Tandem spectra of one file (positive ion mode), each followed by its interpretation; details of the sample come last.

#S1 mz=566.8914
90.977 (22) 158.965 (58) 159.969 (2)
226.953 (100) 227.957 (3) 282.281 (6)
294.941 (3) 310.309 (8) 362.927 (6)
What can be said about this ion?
Likely inorganic or metal-containing ion. Retention time: 725 s.

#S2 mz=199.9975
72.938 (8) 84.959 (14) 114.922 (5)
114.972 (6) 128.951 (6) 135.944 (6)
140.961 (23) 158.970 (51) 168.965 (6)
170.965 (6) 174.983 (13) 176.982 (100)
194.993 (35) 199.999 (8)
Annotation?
Likely inorganic or metal-containing ion. A better scan would help confirm this. Retention time: 742 s.

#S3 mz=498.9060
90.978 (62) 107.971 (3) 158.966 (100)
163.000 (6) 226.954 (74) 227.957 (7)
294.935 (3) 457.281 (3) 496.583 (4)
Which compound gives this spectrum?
Probably not a sample metabolite as such: salt cluster ion, C7H3O10F6Na6+. Retention time: 711 s.

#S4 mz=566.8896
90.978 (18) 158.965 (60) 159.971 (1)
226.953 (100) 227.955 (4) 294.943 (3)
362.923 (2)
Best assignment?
Likely inorganic or metal-containing ion. Retention time: 733 s.

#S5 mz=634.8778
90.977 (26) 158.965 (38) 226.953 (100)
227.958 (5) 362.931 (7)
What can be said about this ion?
Likely inorganic or metal-containing ion. Retention time: 735 s.

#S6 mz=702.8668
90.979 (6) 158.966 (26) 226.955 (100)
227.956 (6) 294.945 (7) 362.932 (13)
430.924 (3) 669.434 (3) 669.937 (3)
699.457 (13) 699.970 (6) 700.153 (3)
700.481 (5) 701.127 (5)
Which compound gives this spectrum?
Probably not a sample metabolite as such: salt cluster ion, C7H14O21P2Na9+. A better scan would help confirm this. Retention time: 705 s.

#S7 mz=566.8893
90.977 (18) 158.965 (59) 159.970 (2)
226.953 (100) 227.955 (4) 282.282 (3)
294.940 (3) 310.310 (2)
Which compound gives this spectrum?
Likely inorganic or metal-containing ion. Retention time: 730 s.

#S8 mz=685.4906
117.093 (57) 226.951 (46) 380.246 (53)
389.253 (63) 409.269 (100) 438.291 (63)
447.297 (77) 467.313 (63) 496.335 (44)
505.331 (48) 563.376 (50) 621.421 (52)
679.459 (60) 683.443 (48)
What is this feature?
By mass alone: 117.093 C6H13O2+. Retention time: 718 s.

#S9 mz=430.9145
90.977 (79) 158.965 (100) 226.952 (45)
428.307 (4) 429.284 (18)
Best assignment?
Probably not a sample metabolite as such: salt cluster ion, C6H6O12Na7+. Retention time: 729 s.

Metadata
Sample origin: Mus musculus
MS platform: maXis
Preparation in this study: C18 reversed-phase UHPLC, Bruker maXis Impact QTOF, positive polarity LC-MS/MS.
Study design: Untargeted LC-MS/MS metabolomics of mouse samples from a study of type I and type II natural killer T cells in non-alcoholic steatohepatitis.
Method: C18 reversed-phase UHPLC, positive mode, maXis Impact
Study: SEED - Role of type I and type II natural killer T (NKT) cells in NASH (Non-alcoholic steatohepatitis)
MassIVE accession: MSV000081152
